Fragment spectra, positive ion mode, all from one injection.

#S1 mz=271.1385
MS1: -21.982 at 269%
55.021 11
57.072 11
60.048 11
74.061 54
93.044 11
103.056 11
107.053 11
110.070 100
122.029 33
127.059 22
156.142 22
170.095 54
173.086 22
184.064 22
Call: Small ions: 74.061 C3H8NO+. No formula scored well. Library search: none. RT = 142 s

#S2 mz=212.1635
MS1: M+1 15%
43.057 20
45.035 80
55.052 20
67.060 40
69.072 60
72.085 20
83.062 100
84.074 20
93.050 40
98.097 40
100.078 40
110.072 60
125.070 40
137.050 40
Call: Small ions: 98.097 C6H12N+. No formula scored well. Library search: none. RT = 142 s

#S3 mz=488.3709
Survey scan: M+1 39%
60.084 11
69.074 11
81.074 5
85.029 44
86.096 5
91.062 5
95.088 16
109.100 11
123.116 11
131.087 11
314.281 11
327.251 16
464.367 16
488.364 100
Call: Small ions: 131.087 C10H11+, 86.096 C5H12N+. No formula scored well. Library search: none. RT = 142 s

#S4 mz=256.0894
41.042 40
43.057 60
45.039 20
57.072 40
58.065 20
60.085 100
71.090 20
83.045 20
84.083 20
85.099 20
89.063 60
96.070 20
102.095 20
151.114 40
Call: Best ion formula, uncertain: C8H15N3NaO5+. The call may need more than this one scan. The spectrum may be mixed. RT = 143 s

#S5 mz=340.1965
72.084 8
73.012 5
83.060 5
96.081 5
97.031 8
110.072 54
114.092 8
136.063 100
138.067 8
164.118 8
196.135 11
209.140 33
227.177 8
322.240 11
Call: No formula scored well. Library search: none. RT = 142 s

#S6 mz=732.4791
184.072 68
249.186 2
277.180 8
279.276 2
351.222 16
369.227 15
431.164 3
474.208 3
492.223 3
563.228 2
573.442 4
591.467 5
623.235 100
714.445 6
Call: Best ion formula, uncertain: C38H71NO10P+. RT = 142 s

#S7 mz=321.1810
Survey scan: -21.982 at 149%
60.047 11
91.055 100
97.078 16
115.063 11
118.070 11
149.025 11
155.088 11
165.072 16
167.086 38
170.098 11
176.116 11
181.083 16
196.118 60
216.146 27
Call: Best ion formula, uncertain: C18H21N6+. RT = 143 s.
Peak formulas, by exact mass: m/z 170.098 C12H12N+ loss of C6H9N5; m/z 167.086 C13H11+ loss of C5H10N6; m/z 165.072 C13H9+ loss of C5H12N6; m/z 155.088 C12H11+ loss of C6H10N6; m/z 97.078 C5H9N2+; m/z 91.055 C7H7+
Candidates for C18H21N6 [M]+, with the chance of each: CN(Cc1ccccc1)c1ccc(N=Nc2n(C)nc[n+]2C)cc1 33%; other 67%

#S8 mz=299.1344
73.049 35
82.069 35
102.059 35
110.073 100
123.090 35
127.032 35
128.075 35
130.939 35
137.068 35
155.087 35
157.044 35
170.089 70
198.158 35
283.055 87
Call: No formula scored well. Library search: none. RT = 142 s

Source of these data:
Organism: Haliotis discus hannai
Instrument: ABI Sciex 5600 TripleTOF
Material: hepatopancreas
Method: positive ion mode, HILIC
Acclimation: 30 °C for 62 days
Treatment: 31 °C acute heat for 3 hours
Sample metadata: heat exposure: group H exposure to 31°C for 3hours; chromatography: HILIC; Acquity UPLC BEH Amide (100 x 2.1mm, 1.7µm)
Dataset: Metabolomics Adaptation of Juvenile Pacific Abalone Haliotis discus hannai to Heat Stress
